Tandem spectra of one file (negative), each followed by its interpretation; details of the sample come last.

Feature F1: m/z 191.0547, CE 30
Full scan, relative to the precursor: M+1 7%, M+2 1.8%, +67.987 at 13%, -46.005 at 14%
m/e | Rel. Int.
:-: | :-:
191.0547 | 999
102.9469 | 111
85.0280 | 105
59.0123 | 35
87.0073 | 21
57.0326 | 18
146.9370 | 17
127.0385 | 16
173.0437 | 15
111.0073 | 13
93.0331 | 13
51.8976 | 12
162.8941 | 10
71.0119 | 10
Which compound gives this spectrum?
Ion formula C7H11O6-; adduct and structure open. Possibly formed in the source. RT 442 s.

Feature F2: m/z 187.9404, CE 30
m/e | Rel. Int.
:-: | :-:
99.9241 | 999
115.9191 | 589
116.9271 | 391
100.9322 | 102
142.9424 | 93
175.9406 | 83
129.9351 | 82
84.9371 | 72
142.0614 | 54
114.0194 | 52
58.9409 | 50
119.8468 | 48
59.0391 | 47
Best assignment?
Likely inorganic or metal-containing ion. RT 445 s.

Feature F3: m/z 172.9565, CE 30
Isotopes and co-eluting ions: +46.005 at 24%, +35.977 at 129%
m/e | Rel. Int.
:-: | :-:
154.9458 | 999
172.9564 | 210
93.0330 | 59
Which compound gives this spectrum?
Likely inorganic or metal-containing ion. A better scan would help confirm this. RT 445 s.

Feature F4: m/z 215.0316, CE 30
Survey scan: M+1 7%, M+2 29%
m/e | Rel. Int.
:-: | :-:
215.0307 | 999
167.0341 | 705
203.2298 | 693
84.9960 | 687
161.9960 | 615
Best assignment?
Ion formula probably C5H12O7P-. RT 446 s.

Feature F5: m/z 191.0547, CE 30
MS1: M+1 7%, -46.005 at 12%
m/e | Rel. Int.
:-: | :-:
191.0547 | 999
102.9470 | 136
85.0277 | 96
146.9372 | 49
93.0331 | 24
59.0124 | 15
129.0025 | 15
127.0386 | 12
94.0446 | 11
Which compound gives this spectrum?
Ion formula C7H11O6-; adduct and structure open. Possibly formed in the source. RT 449 s.

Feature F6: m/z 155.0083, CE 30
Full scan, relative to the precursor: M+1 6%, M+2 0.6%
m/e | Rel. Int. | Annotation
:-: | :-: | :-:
111.0183 | 999 | C4H3N2O2- (loss of CO2)
What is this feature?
[M-H]- of C5H4N2O4; best candidate, uncertain: Orotic acid, O=C(O)c1cc(O)nc(O)n1. A better scan would help confirm this. RT 451 s.
Possible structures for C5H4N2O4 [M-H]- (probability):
Orotic acid, O=C(O)c1cc(O)nc(O)n1 (0.53)
none of these (0.47)

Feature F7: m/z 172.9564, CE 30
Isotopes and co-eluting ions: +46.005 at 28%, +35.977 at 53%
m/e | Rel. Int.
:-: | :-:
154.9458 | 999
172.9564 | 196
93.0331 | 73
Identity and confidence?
Likely inorganic or metal-containing ion. A better scan would help confirm this. RT 452 s.

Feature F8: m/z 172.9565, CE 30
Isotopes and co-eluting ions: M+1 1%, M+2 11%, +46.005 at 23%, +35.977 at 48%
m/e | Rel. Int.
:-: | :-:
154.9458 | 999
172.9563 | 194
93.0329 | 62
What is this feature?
Likely inorganic or metal-containing ion. A better scan would help confirm this. RT 455 s.

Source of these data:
Organism: Homo sapiens
Acquired on: Thermo Q Exactive Plus Orbitrap
Material: jejunum lumen supernatant
Time: time point 10
Method: HILIC, negative mode
Sample metadata: factor: Time point 10
Dataset: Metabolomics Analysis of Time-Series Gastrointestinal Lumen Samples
